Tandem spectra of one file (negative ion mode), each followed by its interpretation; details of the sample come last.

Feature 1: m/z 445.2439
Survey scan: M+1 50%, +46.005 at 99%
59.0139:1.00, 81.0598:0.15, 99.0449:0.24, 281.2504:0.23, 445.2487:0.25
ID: Ion formula probably C22H37O9-. A better scan would help confirm this. Retention 4.9 min. CE 30.
Peak assignments: 445.2487 precursor | 99.0449 C5H7O2- | 59.0139 C2H3O2-

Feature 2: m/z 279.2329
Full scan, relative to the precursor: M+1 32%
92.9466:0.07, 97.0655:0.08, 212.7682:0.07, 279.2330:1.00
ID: Ion formula probably C18H31O2-. Retention 4.9 min. CE 30.

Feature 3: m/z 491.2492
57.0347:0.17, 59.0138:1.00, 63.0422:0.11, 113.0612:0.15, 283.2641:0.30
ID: Ion formula probably C23H39O11-. A better scan would help confirm this. Retention 4.9 min. CE 30.
Peak assignments: 283.2641 C18H35O2- | 113.0612 C6H9O2- | 59.0138 C2H3O2- | 57.0347 C3H5O-

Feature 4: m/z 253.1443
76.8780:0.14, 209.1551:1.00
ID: Likely formula C14H22O4 ([M-H]-, ion C14H21O4-). The spectrum may be mixed. Retention 4.9 min. CE 30.
Peak assignments: 209.1551 C13H21O2- (loss of CO2)

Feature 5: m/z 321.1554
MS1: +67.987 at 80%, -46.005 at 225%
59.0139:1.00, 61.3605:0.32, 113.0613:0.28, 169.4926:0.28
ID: Composition C14H25O8-; not identified further. A better scan would help confirm this. Retention 4.9 min. CE 30.
Peak assignments: 113.0613 C6H9O2- | 59.0139 C2H3O2-

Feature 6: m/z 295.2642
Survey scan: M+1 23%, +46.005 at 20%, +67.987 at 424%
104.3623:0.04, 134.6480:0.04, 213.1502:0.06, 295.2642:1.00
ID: Ion formula probably C19H35O2-. A better scan would help confirm this. Retention 4.9 min. CE 30.

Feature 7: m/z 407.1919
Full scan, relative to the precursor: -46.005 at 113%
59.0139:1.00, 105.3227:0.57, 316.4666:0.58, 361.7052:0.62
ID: Ion formula probably C18H31O10-. A better scan would help confirm this. Some main peaks are unassigned, so the spectrum may be mixed. Retention 4.9 min. CE 30.

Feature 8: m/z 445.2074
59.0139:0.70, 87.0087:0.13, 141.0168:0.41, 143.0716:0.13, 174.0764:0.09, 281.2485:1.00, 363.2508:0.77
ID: Ion formula probably C21H33O10-. This ion alone may not settle the call. The spectrum may be mixed. Retention 5.0 min. CE 30.
Peak assignments: 143.0716 C7H11O3- | 87.0087 C3H3O3- | 59.0139 C2H3O2-

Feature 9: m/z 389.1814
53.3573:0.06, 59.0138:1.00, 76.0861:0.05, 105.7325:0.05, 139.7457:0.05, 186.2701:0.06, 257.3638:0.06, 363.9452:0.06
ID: Ion formula probably C18H29O9-. The spectrum may be mixed. Retention 5.0 min. CE 30.
Peak assignments: 59.0138 C2H3O2-

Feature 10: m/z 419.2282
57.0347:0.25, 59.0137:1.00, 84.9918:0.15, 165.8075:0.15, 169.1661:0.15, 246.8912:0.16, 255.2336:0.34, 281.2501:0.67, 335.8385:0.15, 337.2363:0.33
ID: Composition C20H35O9-; not identified further. A better scan would help confirm this. The spectrum may be mixed. Retention 5.0 min. CE 30.

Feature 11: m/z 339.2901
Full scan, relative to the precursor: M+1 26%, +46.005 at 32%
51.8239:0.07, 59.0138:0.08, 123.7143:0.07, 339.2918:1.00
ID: Ion formula probably C21H39O3-. A better scan would help confirm this. Retention 5.0 min. CE 30.

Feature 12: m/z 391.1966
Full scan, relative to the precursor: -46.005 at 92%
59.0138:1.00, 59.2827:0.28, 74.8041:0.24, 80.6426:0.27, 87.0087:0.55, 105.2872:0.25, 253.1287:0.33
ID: Ion formula probably C18H31O9-. Retention 5.0 min. CE 30.
Peak assignments: 253.1287 C10H21O7- | 87.0087 C3H3O3- | 59.0138 C2H3O2-

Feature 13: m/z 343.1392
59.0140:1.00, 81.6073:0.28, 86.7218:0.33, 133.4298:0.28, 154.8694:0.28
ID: Composition C16H23O8-; not identified further. A better scan would help confirm this. The spectrum may be mixed. Retention 5.0 min. CE 30.

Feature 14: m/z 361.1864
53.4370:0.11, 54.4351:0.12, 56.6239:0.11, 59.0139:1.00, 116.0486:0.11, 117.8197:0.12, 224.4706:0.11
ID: Composition C17H29O8-; not identified further. A better scan would help confirm this. The spectrum may be mixed. Retention 5.0 min. CE 30.
Peak assignments: 59.0139 C2H3O2-

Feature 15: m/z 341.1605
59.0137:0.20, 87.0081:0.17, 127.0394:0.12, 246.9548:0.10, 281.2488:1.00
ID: Ion formula probably C17H25O7-. A better scan would help confirm this. The spectrum may be mixed. Retention 5.0 min. CE 30.

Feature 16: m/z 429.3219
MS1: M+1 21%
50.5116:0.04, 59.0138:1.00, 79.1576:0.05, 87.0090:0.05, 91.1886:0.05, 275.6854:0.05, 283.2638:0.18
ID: Ion formula probably C24H45O6-. Retention 5.0 min. CE 30.
Structure candidates for C24H46O6 [M-H]-, most likely first: Sorbitan stearate, CCCCCCCCCCCCCCCCCC(=O)OCC(O)C1OCC(O)C1O 0.15 | something else 0.85
Peak assignments: 283.2638 C18H35O2- | 87.0090 C3H3O3- | 59.0138 C2H3O2-

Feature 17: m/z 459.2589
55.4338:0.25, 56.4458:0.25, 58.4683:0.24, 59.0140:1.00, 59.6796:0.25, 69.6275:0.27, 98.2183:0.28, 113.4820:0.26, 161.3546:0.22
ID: Ion formula probably C23H39O9-. A better scan would help confirm this. Some main peaks are unassigned, so the spectrum may be mixed. The spectrum may be mixed. Retention 5.0 min. CE 30.

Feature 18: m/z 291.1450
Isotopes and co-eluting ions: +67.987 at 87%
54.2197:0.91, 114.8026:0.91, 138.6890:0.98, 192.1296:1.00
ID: Composition C13H23O7-; not identified further. This ion alone may not settle the call. Some main peaks are unassigned, so the spectrum may be mixed. Retention 5.0 min. CE 30.

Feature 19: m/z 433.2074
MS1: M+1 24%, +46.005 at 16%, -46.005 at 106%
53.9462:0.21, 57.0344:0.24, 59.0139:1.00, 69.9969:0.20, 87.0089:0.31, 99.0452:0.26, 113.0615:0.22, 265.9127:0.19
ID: Ion formula probably C20H33O10-. Retention 5.0 min. CE 30.
Peak assignments: 113.0615 C6H9O2- | 99.0452 C5H7O2- | 87.0089 C3H3O3- | 59.0139 C2H3O2- | 57.0344 C3H5O-

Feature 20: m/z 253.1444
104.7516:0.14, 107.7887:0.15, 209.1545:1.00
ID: Likely formula C14H22O4 ([M-H]-, ion C14H21O4-). A better scan would help confirm this. The spectrum may be mixed. Retention 5.0 min. CE 30.
Structure candidates for C14H22O4 [M-H]-, most likely first: C=C1C(=O)OC(CCCCCCCC)C1C(=O)O 0.26 | 4-methyl-2-octyl-5-oxo-2H-furan-3-carboxylic acid, CCCCCCCCC1OC(=O)C(C)=C1C(=O)O 0.04 | something else 0.70
Peak assignments: 209.1545 C13H21O2- (loss of CO2)

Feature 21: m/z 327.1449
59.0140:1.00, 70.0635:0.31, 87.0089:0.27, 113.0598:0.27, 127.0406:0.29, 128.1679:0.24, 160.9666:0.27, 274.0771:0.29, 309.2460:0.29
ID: Ion formula probably C16H23O7-. A better scan would help confirm this. The spectrum may be mixed. Retention 5.0 min. CE 30.

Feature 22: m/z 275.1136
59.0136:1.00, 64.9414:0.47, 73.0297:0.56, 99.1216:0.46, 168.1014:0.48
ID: Ion formula probably C12H19O7-. The spectrum may be mixed. Retention 5.0 min. CE 30.
Peak assignments: 73.0297 C3H5O2- | 59.0136 C2H3O2-

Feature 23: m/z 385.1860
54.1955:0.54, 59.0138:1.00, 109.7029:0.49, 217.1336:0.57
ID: Composition C19H29O8-; not identified further. A better scan would help confirm this. The spectrum may be mixed. Retention 5.0 min. CE 30.

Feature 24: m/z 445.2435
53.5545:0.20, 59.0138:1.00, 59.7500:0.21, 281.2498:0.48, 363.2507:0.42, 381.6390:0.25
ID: Ion formula probably C22H37O9-. A better scan would help confirm this. The spectrum may be mixed. Retention 5.1 min. CE 30.

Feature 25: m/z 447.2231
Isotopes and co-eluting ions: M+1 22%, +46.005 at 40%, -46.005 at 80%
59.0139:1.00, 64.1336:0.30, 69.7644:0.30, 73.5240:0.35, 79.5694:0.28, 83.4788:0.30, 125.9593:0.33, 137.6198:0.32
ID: Composition C21H35O10-; not identified further. A better scan would help confirm this. Some main peaks are unassigned, so the spectrum may be mixed. Retention 5.1 min. CE 30.

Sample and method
Sample origin: Caenorhabditis elegans
Instrument: Thermo Orbitrap ID-X Tribrid
Medium: NGM plates with OP50, 51 mM NaCl
Time: day 1 adult
Method: negative mode lipidomics, C18
Genotype: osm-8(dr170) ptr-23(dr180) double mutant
Material: whole worms (day 1 adults)
Run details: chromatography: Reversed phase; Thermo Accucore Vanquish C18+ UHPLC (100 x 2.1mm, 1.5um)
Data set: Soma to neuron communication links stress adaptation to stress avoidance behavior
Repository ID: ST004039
